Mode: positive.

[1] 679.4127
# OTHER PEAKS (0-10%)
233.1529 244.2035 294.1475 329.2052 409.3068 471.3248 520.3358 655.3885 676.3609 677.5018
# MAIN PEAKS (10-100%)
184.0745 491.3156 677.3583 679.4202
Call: No confident match or formula. Elutes at 5.6 min.

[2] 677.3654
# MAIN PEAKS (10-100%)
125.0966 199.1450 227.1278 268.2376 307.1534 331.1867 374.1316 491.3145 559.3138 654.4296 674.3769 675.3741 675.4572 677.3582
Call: Small ions: 125.0966 C8H13O+. Elutes at 5.6 min.

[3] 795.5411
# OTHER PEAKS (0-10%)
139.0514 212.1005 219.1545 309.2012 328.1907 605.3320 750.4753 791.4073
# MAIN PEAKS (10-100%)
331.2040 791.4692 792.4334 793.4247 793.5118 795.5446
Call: Ion formula probably C39H80NaO14+. Another ion of the same compound would help confirm this. Elutes at 5.6 min.

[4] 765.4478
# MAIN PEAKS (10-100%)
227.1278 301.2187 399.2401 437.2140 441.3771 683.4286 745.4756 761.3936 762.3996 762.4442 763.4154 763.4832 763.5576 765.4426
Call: No annotation. Elutes at 5.7 min.

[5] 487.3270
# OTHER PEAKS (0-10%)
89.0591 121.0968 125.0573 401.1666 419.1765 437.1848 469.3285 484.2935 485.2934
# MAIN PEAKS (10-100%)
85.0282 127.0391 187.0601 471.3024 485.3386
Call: Ion formula probably C26H47O8+. (p = 0.80). Elutes at 5.7 min.
Assigned peaks: m/z 85.0282 C4H5O2+; m/z 89.0591 C4H9O2+; m/z 127.0391 C6H7O3+; m/z 187.0601 C8H11O5+
Chance of each structure for C26H46O8 [M+H]+: 14% CCCCCC1CCCCCCCCCCCC(=O)OC2C(O1)OC(COC(C)=O)C(O)C2O; 7% CCCCCCC1CCCCCCCCCCC(=O)OC2C(O1)OC(COC(C)=O)C(O)C2O; 79% none of these

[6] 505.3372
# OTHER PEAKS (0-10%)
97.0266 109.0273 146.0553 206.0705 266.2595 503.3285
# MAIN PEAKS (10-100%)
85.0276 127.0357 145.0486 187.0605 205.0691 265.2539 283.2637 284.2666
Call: Ion formula probably C26H49O9+. This scan alone may not settle the call. (p = 0.77). Elutes at 5.7 min.
Assigned peaks: m/z 85.0276 C4H5O2+; m/z 109.0273 C6H5O2+; m/z 145.0486 C6H9O4+; m/z 187.0605 C8H11O5+; m/z 283.2637 C18H35O2+
Chance of each structure for C26H48O9 [M+H]+: 22% CCCCCCCCCCCCC(CCCCC(=O)O)OC1OC(COC(C)=O)C(O)C(O)C1O; 78% none of these

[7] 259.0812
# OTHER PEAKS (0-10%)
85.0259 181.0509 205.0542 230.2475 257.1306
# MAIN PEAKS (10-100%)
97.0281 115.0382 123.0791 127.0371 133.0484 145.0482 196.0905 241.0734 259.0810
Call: Ion formula probably C11H15O7+. Elutes at 5.8 min.

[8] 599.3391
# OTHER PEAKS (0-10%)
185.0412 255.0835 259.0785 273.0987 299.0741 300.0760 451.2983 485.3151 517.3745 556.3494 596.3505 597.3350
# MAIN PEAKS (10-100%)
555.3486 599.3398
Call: Losses from the precursor: CO2 to 555.3486. Elutes at 5.8 min.

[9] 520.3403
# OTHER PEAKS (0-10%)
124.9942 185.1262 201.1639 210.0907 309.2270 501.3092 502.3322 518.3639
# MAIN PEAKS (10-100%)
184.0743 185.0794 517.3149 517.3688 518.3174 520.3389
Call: Ion formula C26H51NO7P+; adduct and structure open. This scan alone may not settle the call. Elutes at 5.8 min.

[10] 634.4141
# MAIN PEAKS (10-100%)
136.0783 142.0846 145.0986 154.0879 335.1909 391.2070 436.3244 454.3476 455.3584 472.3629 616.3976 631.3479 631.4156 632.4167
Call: Losses from the precursor: C6H10O5 to 472.3629. Elutes at 5.8 min.

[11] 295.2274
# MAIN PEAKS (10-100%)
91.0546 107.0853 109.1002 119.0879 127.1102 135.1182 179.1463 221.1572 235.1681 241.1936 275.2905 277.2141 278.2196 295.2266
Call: Ion formula C18H31O3+; adduct and structure open. Elutes at 5.9 min.

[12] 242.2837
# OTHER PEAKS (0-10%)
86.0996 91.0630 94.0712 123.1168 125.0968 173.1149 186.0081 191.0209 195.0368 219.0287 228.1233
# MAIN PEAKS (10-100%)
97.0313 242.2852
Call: Ion formula probably C16H36N+. Elutes at 5.9 min.

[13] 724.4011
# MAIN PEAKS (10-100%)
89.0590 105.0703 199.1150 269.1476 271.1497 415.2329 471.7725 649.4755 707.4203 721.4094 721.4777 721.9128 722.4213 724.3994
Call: Small ions: 105.0703 C8H9+, 89.0590 C4H9O2+. Possible markers: 89.0590 (polyethylene glycol unit). Elutes at 5.9 min.

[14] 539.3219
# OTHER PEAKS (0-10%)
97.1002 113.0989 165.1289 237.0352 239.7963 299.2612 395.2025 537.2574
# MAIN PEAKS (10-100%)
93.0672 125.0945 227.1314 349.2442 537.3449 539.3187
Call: Ion formula probably C26H49N2NaO6P+. Another ion of the same compound would help confirm this. Elutes at 5.9 min.

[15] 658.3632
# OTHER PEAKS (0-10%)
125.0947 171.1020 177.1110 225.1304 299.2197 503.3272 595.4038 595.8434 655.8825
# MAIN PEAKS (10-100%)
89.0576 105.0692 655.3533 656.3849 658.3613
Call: Small ions: 171.1020 C9H15O3+, 105.0692 C8H9+. Elutes at 5.9 min.

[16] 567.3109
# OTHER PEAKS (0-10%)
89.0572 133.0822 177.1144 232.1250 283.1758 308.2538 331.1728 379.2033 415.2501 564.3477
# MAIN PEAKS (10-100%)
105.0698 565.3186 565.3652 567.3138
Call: Ion formula probably C28H48NaO10+. Another ion of the same compound would help confirm this. Elutes at 6.0 min.

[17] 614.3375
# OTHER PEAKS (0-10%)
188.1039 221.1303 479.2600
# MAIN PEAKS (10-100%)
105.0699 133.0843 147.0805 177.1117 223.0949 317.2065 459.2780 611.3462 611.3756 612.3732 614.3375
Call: Small ions: 105.0699 C8H9+. Elutes at 6.0 min.

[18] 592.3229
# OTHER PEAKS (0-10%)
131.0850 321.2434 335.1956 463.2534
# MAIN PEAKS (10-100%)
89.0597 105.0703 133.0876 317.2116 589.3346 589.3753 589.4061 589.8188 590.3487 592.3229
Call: Small ions: 131.0850 C10H11+, 105.0703 C8H9+, 89.0597 C4H9O2+. Possible markers: 89.0597 (polyethylene glycol unit). Elutes at 6.0 min.

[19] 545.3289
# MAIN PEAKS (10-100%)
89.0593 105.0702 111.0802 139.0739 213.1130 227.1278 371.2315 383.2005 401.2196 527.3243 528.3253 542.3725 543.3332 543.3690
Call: Ion formula probably C28H49O10+. This scan alone may not settle the call. Elutes at 6.0 min.

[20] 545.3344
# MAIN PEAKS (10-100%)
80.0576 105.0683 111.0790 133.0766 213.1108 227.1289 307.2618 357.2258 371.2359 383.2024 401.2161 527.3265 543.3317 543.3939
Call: No confident match or formula. Elutes at 6.0 min.

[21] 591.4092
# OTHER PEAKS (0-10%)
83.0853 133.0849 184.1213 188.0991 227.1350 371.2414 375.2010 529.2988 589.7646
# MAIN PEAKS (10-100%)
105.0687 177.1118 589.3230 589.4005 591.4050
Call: Ion formula probably C29H60NaO10+. Another ion of the same compound would help confirm this. Elutes at 6.0 min.

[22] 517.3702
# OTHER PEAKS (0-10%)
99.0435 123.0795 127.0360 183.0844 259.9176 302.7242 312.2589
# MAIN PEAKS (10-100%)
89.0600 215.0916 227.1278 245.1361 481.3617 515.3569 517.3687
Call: Small ions: 89.0600 C4H9O2+. Formula candidates: C26H54NaO8+ 0.12. Elutes at 6.0 min.

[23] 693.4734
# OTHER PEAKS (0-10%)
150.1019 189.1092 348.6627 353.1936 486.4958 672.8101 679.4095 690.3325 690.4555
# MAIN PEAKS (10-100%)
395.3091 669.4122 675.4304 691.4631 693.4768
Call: Small ions: 150.1019 C8H12N3+. Elutes at 6.0 min.

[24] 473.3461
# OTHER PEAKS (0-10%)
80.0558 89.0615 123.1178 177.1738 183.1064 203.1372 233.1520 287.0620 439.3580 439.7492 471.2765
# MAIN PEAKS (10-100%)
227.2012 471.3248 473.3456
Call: No confident match or formula. Elutes at 6.0 min.

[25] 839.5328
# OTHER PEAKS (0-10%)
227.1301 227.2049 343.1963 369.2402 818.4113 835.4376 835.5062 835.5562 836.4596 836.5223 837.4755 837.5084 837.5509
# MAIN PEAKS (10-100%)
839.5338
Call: Ion formula probably C40H80NaO16+. Another ion of the same compound would help confirm this. Elutes at 6.0 min.

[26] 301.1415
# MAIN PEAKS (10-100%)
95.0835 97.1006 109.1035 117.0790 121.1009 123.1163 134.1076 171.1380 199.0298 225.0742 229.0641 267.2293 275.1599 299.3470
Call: Small ions: 171.1380 C10H19O2+, 123.1163 C9H15+, 121.1009 C9H13+, 97.1006 C7H13+. Elutes at 6.0 min.

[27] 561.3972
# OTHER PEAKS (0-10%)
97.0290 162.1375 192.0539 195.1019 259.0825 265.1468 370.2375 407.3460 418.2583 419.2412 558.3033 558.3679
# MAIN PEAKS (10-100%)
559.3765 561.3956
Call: Ion formula probably C28H58NaO9+. This scan alone may not settle the call. Elutes at 6.1 min.

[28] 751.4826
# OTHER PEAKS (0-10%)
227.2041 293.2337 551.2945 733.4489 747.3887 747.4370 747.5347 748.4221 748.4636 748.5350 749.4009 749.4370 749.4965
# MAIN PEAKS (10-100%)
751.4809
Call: Ion formula probably C36H72NaO14+. This scan alone may not settle the call. Elutes at 6.1 min.

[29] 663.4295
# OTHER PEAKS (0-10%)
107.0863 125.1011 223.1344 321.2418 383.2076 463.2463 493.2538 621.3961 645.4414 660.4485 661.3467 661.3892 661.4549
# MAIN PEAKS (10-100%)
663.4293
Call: Ion formula probably C32H64NaO12+. Another ion of the same compound would help confirm this. Elutes at 6.1 min.
